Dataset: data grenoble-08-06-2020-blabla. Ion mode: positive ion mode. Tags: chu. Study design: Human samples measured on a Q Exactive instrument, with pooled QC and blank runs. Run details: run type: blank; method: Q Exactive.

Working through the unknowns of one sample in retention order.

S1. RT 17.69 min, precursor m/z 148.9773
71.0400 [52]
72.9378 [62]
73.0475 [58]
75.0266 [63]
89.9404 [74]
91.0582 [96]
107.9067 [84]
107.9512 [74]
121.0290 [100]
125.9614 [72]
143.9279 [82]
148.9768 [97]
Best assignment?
Reads as inorganic or metal-containing ion.

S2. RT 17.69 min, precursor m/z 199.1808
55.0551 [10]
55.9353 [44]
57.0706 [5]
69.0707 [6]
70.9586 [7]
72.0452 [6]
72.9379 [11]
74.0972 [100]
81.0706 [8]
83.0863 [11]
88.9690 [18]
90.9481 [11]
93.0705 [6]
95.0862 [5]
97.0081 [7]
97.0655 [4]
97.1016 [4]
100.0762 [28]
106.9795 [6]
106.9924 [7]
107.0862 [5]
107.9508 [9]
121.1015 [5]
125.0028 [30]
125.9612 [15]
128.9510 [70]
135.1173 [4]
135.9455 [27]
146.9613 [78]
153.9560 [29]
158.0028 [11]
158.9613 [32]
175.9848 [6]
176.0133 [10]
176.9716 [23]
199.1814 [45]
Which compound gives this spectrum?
Ion formula probably C11H23N2O+. This spectrum alone may not be enough to confirm it. Much of the strong signal is not assigned to this ion.

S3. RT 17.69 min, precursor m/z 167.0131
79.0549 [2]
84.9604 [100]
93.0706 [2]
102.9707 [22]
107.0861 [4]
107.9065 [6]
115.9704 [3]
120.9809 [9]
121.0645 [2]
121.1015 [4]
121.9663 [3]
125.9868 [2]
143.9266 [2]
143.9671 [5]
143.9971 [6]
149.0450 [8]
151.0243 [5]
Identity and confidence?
Reads as inorganic or metal-containing ion.
